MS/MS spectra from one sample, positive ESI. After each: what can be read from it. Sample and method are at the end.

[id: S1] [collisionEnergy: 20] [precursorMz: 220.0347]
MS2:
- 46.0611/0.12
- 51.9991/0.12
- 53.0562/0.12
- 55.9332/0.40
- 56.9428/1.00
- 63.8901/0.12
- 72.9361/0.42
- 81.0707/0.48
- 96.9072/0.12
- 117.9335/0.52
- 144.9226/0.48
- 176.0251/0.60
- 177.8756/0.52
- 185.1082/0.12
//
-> Reads as inorganic or metal-containing ion. RT = 1506 s

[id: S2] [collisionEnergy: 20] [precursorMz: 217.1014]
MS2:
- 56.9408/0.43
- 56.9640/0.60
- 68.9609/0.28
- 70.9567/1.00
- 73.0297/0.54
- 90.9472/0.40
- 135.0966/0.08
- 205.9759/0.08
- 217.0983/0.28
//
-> Reads as inorganic or metal-containing ion. This scan alone may not settle the call. RT = 1506 s

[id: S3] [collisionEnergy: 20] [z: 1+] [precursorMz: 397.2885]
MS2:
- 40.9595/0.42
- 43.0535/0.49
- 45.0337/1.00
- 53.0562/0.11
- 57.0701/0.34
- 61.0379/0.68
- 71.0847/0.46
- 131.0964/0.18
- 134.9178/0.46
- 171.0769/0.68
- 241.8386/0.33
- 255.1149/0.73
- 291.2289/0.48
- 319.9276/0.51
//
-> Fragments with one fitting formula: 71.0847 C5H11+, 57.0701 C4H9+, 45.0337 C2H5O+, 43.0535 C3H7+. RT = 1506 s

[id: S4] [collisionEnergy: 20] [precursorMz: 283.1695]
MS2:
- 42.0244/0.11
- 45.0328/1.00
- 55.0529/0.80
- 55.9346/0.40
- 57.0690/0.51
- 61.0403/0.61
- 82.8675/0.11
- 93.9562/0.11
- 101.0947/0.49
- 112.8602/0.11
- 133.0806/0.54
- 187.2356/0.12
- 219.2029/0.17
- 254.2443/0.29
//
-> Fragments with one fitting formula: 57.0690 C4H9+, 55.0529 C4H7+, 45.0328 C2H5O+. RT = 1506 s

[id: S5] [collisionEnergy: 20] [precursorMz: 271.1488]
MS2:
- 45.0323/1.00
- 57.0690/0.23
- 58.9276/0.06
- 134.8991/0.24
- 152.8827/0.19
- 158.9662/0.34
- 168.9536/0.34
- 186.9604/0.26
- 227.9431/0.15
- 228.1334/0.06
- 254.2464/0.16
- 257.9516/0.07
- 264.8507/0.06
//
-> Fragments with one fitting formula: 57.0690 C4H9+, 45.0323 C2H5O+. RT = 1506 s

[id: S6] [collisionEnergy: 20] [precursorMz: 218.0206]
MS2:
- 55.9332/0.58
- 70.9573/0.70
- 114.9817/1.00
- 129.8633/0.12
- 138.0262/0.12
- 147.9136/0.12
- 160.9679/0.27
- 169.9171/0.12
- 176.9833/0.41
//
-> Reads as inorganic or metal-containing ion. RT = 1506 s

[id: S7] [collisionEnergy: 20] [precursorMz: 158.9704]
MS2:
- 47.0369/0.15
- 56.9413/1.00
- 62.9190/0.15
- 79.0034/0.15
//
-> Reads as inorganic or metal-containing ion. RT = 1506 s

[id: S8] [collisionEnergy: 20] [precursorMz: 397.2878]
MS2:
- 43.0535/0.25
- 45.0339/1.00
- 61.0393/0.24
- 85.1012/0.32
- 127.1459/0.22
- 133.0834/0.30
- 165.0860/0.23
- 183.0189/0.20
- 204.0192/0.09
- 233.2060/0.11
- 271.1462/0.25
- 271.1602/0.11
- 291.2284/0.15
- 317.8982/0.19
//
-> Fragments with one fitting formula: 127.1459 C9H19+, 85.1012 C6H13+, 45.0339 C2H5O+, 43.0535 C3H7+. RT = 1507 s

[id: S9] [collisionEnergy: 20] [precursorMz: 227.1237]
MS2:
- 45.0326/1.00 [C2H5O+ (loss of C10H14O3)]
- 46.0388/0.21
- 114.0790/0.06
- 124.0199/0.06
- 147.9748/0.06
- 195.1063/0.06
//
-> Ion formula probably C12H19O4+. This scan alone may not settle the call. RT = 1507 s

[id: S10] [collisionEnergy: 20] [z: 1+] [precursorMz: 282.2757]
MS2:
- 43.0538/0.21 [C3H7+]
- 44.0108/0.07
- 44.9753/0.04
- 45.0322/1.00 [C2H5O+]
- 55.0170/0.15 [C3H3O+]
- 55.0539/0.13 [C4H7+]
- 57.0693/0.06 [C4H9+]
- 68.0046/0.04
- 71.0848/0.22 [C5H11+]
- 124.9706/0.18
- 130.9776/0.17
- 166.8071/0.04
- 179.9889/0.20
- 236.2037/0.04
//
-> The ion is C18H36NO+. This scan alone may not settle the call. RT = 1507 s

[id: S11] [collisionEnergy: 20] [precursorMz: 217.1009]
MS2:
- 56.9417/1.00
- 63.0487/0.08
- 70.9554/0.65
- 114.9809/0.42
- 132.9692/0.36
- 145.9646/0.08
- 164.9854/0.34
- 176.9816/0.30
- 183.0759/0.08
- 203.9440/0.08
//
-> Reads as inorganic or metal-containing ion. This scan alone may not settle the call. RT = 1507 s

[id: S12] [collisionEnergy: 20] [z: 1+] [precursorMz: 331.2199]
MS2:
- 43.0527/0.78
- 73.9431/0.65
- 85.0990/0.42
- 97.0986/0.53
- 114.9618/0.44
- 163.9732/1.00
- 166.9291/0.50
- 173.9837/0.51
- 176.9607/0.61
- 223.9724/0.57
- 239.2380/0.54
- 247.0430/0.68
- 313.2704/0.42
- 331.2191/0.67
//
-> Fragments with one fitting formula: 85.0990 C6H13+, 43.0527 C3H7+. RT = 1507 s

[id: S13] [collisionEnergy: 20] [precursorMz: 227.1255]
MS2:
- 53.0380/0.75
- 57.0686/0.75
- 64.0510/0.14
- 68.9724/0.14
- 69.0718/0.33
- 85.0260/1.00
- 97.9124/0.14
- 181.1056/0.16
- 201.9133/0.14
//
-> Ion formula probably C12H19O4+. This scan alone may not settle the call. Much of the strong signal is not assigned to this ion. RT = 1507 s

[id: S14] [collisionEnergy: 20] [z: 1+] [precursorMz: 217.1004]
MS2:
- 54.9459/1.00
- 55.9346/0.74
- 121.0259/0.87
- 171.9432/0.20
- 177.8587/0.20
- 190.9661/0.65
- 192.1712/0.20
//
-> Reads as inorganic or metal-containing ion. This scan alone may not settle the call. RT = 1508 s

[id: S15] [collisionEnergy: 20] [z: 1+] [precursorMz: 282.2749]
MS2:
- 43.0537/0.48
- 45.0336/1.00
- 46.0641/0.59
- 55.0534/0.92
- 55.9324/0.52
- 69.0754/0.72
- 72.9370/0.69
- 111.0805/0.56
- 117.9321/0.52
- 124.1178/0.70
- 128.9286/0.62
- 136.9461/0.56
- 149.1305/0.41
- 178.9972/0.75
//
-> Ion formula probably C18H36NO+. This scan alone may not settle the call. Much of the strong signal is not assigned to this ion. RT = 1508 s

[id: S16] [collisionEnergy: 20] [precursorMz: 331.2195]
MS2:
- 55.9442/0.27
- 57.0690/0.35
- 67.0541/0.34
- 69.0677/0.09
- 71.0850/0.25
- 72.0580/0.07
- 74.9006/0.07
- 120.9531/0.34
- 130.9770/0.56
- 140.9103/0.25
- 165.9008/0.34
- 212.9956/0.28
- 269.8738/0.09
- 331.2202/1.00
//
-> Fragments with one fitting formula: 71.0850 C5H11+, 69.0677 C5H9+, 57.0690 C4H9+. RT = 1508 s

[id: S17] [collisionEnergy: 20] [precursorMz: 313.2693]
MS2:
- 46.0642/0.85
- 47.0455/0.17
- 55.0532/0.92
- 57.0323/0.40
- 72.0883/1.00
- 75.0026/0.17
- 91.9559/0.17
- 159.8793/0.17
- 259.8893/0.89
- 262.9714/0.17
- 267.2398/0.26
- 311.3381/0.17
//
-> Ion formula probably C19H37O3+. This scan alone may not settle the call. Much of the strong signal is not assigned to this ion. RT = 1508 s

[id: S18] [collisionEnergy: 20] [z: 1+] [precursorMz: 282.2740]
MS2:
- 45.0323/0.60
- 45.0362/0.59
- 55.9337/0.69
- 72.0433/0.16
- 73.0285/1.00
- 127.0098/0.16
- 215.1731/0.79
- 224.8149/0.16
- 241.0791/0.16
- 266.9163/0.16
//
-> Ion formula probably C18H36NO+. This scan alone may not settle the call. Much of the strong signal is not assigned to this ion. RT = 1508 s

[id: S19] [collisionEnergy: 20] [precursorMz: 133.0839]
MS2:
- 43.0174/1.00 [C2H3O+ (loss of C4H10O2)]
- 55.0063/0.18
- 71.9500/0.60
- 105.9562/0.18
//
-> Ion formula probably C6H13O3+. RT = 1508 s.
Chance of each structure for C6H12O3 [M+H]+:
  2-Ethoxyethyl acetate, CCOCCOC(C)=O (14%)
  other (86%)

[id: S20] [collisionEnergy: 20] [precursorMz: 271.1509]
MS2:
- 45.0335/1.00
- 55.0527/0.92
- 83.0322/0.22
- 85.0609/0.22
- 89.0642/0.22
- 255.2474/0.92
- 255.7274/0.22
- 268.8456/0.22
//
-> Fragments with one fitting formula: 55.0527 C4H7+, 45.0335 C2H5O+. RT = 1508 s

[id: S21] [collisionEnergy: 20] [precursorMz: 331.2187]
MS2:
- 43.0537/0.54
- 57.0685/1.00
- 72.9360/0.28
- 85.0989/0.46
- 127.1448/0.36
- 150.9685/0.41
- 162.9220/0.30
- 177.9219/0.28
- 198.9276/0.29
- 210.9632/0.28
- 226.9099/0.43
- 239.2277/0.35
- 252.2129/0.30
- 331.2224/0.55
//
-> Fragments with one fitting formula: 85.0989 C6H13+, 57.0685 C4H9+, 43.0537 C3H7+. RT = 1508 s

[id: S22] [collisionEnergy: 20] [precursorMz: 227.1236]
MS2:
- 41.0380/0.69 [C3H5+ (loss of C9H14O4)]
- 47.0714/0.16
- 53.0376/1.00 [C4H5+ (loss of C8H14O4)]
- 72.0435/0.76
- 103.9371/0.16
- 111.1171/0.16 [C8H15+ (loss of C4H4O4)]
- 192.8035/0.16
//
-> Ion formula probably C12H19O4+. This scan alone may not settle the call. RT = 1508 s

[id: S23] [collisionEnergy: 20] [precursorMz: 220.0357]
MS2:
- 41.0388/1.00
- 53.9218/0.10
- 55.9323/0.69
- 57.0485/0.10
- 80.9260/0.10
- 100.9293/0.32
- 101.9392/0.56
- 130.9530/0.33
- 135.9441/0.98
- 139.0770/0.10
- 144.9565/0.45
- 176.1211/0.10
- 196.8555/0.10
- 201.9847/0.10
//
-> Reads as inorganic or metal-containing ion. RT = 1509 s

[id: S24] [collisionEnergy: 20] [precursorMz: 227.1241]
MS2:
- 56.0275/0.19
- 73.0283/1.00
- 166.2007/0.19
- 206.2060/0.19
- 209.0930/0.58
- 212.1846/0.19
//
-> Ion formula probably C12H19O4+. This scan alone may not settle the call. RT = 1509 s

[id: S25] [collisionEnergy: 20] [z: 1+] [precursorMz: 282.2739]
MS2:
- 41.0369/0.61 [C3H5+]
- 45.0337/1.00 [C2H5O+]
- 57.0697/0.35 [C4H9+]
- 73.0285/0.27
- 81.0695/0.12 [C6H9+]
- 91.0526/0.27 [C7H7+ (loss of C11H29NO)]
- 95.0471/0.24 [C6H7O+ (loss of C12H29N)]
- 97.8875/0.06
- 105.9335/0.12
- 117.9708/0.22
- 198.0683/0.35
- 212.2119/0.19
- 220.9923/0.19
- 240.2988/0.06
//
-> Ion formula probably C18H36NO+. This scan alone may not settle the call. RT = 1509 s

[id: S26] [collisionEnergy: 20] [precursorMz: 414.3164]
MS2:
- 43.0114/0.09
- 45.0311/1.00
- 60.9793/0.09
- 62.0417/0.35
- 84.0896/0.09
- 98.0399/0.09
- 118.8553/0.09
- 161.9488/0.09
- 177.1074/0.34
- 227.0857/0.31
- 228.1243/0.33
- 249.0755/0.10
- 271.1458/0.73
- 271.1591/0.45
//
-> Ion formula probably C23H44NO5+. This scan alone may not settle the call. Much of the strong signal is not assigned to this ion. RT = 1509 s

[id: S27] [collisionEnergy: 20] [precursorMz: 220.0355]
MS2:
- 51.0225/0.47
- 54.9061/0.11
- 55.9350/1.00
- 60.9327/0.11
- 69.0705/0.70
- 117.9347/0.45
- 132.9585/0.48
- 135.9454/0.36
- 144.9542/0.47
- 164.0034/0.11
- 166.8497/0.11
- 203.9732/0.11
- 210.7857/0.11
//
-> Reads as inorganic or metal-containing ion. RT = 1510 s

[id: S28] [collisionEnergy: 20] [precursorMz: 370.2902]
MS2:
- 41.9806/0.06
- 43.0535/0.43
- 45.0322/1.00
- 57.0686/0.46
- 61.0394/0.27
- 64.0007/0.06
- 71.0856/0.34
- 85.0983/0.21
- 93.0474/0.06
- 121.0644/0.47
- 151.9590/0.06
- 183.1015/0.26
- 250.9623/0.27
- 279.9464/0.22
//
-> Ranked ion formulas (unconfirmed): C21H40NO4+ (54% of fragment height). Fragments with one fitting formula: 71.0856 C5H11+, 57.0686 C4H9+, 45.0322 C2H5O+, 43.0535 C3H7+. RT = 1510 s

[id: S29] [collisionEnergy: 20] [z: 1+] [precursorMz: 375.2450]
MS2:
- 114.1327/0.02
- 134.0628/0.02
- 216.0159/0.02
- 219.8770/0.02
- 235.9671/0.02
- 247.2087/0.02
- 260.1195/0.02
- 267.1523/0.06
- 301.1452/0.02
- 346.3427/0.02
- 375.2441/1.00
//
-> Ranked ion formulas (unconfirmed): C22H35N2OS+ (55% of fragment height). RT = 1510 s

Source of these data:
Sample origin: Homo sapiens
Instrument: Bruker TIMS tof MS
Preparation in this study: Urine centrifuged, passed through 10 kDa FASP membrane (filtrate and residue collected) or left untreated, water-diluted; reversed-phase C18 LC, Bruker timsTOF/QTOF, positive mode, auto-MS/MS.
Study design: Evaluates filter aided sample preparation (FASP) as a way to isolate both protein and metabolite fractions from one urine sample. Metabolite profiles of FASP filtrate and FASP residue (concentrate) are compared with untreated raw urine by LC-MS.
Extract: FASP filtrate
Material: urine
This injection: factor: Metabolite peak Area; sample source: Urine
Study: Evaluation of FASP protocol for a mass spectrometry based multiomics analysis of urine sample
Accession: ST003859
